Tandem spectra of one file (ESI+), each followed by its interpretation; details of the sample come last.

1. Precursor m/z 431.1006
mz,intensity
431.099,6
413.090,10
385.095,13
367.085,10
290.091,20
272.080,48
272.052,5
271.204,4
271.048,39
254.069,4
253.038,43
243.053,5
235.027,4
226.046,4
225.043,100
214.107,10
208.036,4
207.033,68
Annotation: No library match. No confident formula. Losses from the precursor: H2O to 413.090, CH2O2 to 385.095, CH2O2 + H2O to 367.085. tR 133 s.

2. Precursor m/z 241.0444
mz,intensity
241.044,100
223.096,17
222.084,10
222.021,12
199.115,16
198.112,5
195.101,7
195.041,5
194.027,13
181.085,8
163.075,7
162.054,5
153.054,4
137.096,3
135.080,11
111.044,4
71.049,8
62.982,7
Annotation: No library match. No confident formula. Small ions: 111.044 C6H7O2+, 71.049 C4H7O+. tR 134 s.

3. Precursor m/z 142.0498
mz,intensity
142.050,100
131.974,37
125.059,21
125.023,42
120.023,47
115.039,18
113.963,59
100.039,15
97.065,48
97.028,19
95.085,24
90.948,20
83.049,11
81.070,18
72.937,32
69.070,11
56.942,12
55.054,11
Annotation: Ion formula C6H8NO3+; adduct and structure open. A better scan would help confirm this. Some main peaks are unassigned, so the spectrum may be mixed. tR 135 s.

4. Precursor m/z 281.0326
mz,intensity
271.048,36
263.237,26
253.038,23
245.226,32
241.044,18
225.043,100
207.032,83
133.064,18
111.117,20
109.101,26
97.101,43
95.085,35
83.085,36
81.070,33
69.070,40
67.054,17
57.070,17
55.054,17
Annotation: Likely metal adduct ion. (p = 0.88). tR 136 s.

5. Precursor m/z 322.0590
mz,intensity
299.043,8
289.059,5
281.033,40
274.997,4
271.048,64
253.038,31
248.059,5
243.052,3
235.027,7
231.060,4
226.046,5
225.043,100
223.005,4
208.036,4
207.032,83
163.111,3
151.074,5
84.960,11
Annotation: Likely siloxane background ion. (p = 0.95). tR 136 s.

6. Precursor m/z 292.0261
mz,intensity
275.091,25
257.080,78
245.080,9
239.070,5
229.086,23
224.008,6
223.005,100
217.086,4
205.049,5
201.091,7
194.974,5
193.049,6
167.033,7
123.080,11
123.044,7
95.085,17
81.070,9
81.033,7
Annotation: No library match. No confident formula. Small ions: 123.044 C7H7O2+, 81.070 C6H9+, 81.033 C5H5O+. tR 137 s.

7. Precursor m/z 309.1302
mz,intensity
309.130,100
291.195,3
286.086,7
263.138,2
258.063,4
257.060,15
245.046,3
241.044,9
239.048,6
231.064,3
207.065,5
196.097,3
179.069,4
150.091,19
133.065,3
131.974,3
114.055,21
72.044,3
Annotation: Ion formula C14H22NaO6+; adduct and structure open. A better scan would help confirm this. tR 139 s.

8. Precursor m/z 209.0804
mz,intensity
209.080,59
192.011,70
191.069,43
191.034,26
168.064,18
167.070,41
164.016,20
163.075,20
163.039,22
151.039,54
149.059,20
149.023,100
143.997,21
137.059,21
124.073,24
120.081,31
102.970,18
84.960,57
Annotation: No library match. No confident formula. Losses from the precursor: H2O to 191.069, C2H2O to 167.070, C2H6O to 163.039, C2H4O2 to 149.059. Small ions: 167.070 C9H11O3+. tR 139 s.

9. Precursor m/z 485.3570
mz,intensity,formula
485.357,46,C26H49N2O6+ precursor
394.961,2,
302.195,9,C15H28NO5+
280.111,2,
184.169,4,
128.107,3,
123.117,11,C9H15+
103.094,4,
102.091,100,C5H12NO+
97.018,2,
95.979,2,
Annotation: Likely CC1(C)CC(OC(=O)CCC(=O)OC2CC(C)(C)N(CCO)C(C)(C)C2)CC(C)(C)N1CCO (C26H48N2O6, [M+H]+). Likely class: Piperidines. (p = 0.72). tR 139 s.
Ranked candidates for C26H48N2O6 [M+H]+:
  72% CC1(C)CC(OC(=O)CCC(=O)OC2CC(C)(C)N(CCO)C(C)(C)C2)CC(C)(C)N1CCO
  4% CCON1C(C)(C)CC(OC(=O)CCC(=O)OC2CC(C)(C)N(OCC)C(C)(C)C2)CC1(C)C
  24% not listed

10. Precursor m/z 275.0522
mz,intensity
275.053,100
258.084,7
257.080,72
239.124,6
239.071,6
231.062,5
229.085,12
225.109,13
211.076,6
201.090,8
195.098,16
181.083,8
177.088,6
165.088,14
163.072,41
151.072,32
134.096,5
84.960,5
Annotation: Ion formula C12H12NaO6+; adduct and structure open. Another ion of the same compound would help confirm this. tR 140 s.

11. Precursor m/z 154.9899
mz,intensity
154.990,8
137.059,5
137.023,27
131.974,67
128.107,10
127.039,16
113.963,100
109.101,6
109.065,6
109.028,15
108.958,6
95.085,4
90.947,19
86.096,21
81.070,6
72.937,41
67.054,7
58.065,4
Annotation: Likely iron adduct ion: FeC4H7N2O+. (p = 0.93). tR 140 s.

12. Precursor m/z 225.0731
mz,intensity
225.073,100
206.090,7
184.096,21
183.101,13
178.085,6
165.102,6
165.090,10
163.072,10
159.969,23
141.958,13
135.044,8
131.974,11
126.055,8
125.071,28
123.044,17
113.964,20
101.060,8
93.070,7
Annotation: Ion formula probably C9H14NaO5+. tR 141 s.

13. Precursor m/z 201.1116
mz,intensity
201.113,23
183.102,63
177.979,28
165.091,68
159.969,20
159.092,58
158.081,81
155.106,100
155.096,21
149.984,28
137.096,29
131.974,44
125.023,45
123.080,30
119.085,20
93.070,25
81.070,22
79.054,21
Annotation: Likely formula C10H16O4 ([M+H]+, ion C10H17O4+). tR 141 s.

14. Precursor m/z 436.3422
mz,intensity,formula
361.005,5,
345.229,5,
259.048,10,
218.076,22,
167.033,12,C8H7O4+
150.026,6,
149.023,100,C8H5O3+
89.902,6,
83.029,6,
71.085,19,C5H11+
57.070,5,C4H9+
Annotation: Likely formula C26H42O4 ([M+NH4]+, ion C26H46NO4+). Likely class: Benzene and substituted derivatives. (p = 0.89). tR 141 s.
Ranked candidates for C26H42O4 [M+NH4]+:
  11% Dinonyl phthalate, CCCCCCCCCOC(=O)c1ccccc1C(=O)OCCCCCCCCC
  5% Octyl decyl phthalate, CCCCCCCCCCOC(=O)c1ccccc1C(=O)OCCCCCCCC
  4% 1-O-heptyl 2-O-undecyl benzene-1,2-dicarboxylate, CCCCCCCCCCCOC(=O)c1ccccc1C(=O)OCCCCCCC
  3% bis(2-ethylheptyl) benzene-1,2-dicarboxylate, CCCCCC(CC)COC(=O)c1ccccc1C(=O)OCC(CC)CCCCC
  77% not listed

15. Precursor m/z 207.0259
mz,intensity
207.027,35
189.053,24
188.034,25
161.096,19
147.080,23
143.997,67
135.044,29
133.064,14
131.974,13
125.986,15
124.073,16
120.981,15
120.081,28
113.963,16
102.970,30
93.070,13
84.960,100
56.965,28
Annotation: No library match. No confident formula. tR 142 s.

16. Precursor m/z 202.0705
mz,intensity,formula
185.026,16,
183.101,24,
165.091,29,
159.092,49,
155.106,23,
144.081,12,
143.070,100,C7H11O3+ (loss of CHNO2)
137.096,13,
125.059,54,C7H9O2+ (loss of CH3NO3)
125.023,87,C6H5O3+ (loss of C2H7NO2)
102.091,20,
102.055,12,
97.065,15,C6H9O+
93.070,14,C7H9+
83.049,47,C5H7O+
81.070,12,C6H9+
79.054,13,C6H7+
57.070,12,C4H9+
Annotation: Ion formula probably C8H12NO5+. (p = 0.59). tR 143 s.

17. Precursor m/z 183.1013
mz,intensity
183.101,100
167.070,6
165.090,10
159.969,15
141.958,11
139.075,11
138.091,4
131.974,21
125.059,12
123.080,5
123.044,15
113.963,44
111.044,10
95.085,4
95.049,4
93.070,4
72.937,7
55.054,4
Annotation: Likely formula C10H14O3 ([M+H]+, ion C10H15O3+). tR 143 s.

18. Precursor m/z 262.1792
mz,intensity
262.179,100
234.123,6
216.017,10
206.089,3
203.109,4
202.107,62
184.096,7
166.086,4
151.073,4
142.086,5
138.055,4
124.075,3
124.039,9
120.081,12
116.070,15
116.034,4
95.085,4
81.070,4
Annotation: Ion formula probably C16H24NO2+. A better scan would help confirm this. tR 144 s.

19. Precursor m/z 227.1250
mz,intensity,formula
227.125,4,C10H20NaO4+ precursor
209.116,2,
195.099,21,C9H16NaO3+ (loss of CH4O)
181.950,3,
167.997,5,
167.070,9,
166.093,3,
165.088,100,C8H14NaO2+ (loss of C2H6O2)
163.940,3,
163.111,3,
163.073,2,
153.054,3,
151.072,11,C7H12NaO2+ (loss of C3H8O2)
126.055,4,
101.059,2,
Annotation: Ion formula probably C10H20NaO4+. The call may need more than this one scan. (p = 0.67). tR 145 s.

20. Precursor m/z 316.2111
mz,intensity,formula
316.211,50,C16H30NO5+ precursor
275.051,2,
216.123,5,C10H18NO4+
128.107,4,C7H14NO+
123.117,26,C9H15+
116.107,6,C6H14NO+
115.039,4,C5H7O3+
103.094,3,
102.091,100,C5H12NO+
84.081,3,
81.070,6,C6H9+
62.060,6,C2H8NO+
Annotation: [M+H]+ of C16H29NO5; a weak lead is COC(=O)CCC(=O)OCCN1C(C)(C)CC(O)CC1(C)C or something close to it. Likely class: Fatty Acyls. (p = 0.52). tR 146 s.
Ranked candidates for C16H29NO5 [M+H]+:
  21% COC(=O)CCC(=O)OCCN1C(C)(C)CC(O)CC1(C)C
  6% C=C(CC(=O)OC)OOCCN1C(C)(C)CC(O)CC1(C)C
  5% COC(=O)CCC(=O)OCCN1C(C)(C)CCC(O)C1(C)C
  3% COC(=O)CCC(=O)OC1CC(C)(C)N(CCO)C(C)(C)C1 (in silico)
  65% not listed

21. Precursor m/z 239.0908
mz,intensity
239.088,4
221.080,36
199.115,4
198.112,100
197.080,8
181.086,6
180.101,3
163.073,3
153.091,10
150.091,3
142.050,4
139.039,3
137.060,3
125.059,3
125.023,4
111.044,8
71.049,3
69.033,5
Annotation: Likely formula C12H14O5 ([M+H]+, ion C12H15O5+). Some main peaks are unassigned, so the spectrum may be mixed. tR 146 s.

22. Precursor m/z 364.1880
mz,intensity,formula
364.188,11,C17H31ClNO5+ precursor
346.201,2,
195.099,7,
165.088,6,
151.072,4,
146.073,4,
145.049,4,C6H9O4+
123.116,15,C9H15+
121.061,2,
120.057,100,C5H11ClN+
81.070,5,C6H9+
80.026,3,
Annotation: Likely formula C17H30ClNO5 ([M+H]+, ion C17H31ClNO5+). (p = 0.79). tR 146 s.
Ranked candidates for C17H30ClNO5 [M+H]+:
  18% CC1(C)CC(OC(=O)CCC(=O)OCCO)CC(C)(C)N1CCCl (in silico)
  82% not listed

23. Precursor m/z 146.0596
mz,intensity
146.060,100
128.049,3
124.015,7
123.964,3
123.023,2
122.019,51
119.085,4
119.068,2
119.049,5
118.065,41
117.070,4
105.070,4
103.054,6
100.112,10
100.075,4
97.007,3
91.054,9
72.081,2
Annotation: Ion formula probably C9H8NO+. tR 147 s.

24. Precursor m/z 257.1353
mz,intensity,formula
239.069,4,
234.091,4,
229.085,7,
225.109,5,C8H13N6O2+ (loss of CH4O)
221.080,4,
213.074,4,
197.080,9,
195.098,53,C7H11N6O+ (loss of C2H6O2)
195.066,8,
181.083,15,C6H9N6O+ (loss of C3H8O2)
181.049,5,
177.088,5,C7H9N6+ (loss of C2H8O3)
165.088,70,C6H9N6+ (loss of C3H8O3)
163.072,100,C6H7N6+ (loss of C3H10O3)
151.072,100,
123.117,4,
86.096,7,C5H12N+
71.049,8,C4H7O+
Annotation: Ion formula probably C9H17N6O3+. (p = 0.64). tR 147 s.
Ranked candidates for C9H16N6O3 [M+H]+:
  11% COCNc1nc(NCC=O)nc(NCOC)n1
  5% N-[4,6-bis(methoxymethylamino)-1,3,5-triazin-2-yl]acetamide, COCNc1nc(NCOC)nc(NC(C)=O)n1
  84% not listed

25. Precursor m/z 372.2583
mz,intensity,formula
372.258,4,C16H38NO8+ precursor
355.182,11,
345.202,4,
327.197,77,
228.123,4,
177.112,17,C8H17O4+
148.068,4,
147.065,54,C6H11O4+
133.086,65,C6H13O3+
129.054,42,C6H9O3+
111.044,32,C6H7O2+
101.060,49,C5H9O2+
97.101,16,C7H13+
89.059,100,C4H9O2+
83.049,4,C5H7O+
71.085,13,C5H11+
57.070,17,C4H9+
55.054,6,C4H7+
Annotation: Likely formula C16H34O8 ([M+NH4]+, ion C16H38NO8+). Likely class: Organooxygen compounds. A better scan would help confirm this. (p = 0.89). tR 148 s.
Ranked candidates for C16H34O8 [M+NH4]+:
  16% CCOCCOCCOCCOCCOCCOCCOCCO
  84% not listed

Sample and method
Organism or sample type: Alternaria
MS platform: Q Exactive
This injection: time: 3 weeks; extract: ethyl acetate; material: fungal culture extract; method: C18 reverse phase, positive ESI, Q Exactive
Study: Chemical and Genetic Fungal Diversity
